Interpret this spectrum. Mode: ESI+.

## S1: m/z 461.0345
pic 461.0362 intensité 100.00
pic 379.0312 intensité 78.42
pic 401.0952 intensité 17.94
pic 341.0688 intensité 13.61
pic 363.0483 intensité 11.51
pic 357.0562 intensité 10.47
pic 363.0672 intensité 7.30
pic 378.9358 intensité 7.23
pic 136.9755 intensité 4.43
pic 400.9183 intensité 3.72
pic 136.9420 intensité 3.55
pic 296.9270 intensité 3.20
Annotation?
Candidate ion formulas, none certain: C12H19N2O13P2+ (60% of fragment height). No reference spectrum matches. Elutes at 26 s.

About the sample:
Sample origin: Homo sapiens
Study design: Plasma untargeted metabolomics and lipidomics of scleroderma patients at low or high risk of pulmonary arterial hypertension (PAH) compared with healthy controls. High-risk patients underwent catheterization and were classed as normal, borderline or PAH. Blood was drawn at rest and at peak exercise.
Treatment: rest
Clinical group: scleroderma, low risk of PAH
Method: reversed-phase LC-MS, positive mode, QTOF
Material: plasma
Title: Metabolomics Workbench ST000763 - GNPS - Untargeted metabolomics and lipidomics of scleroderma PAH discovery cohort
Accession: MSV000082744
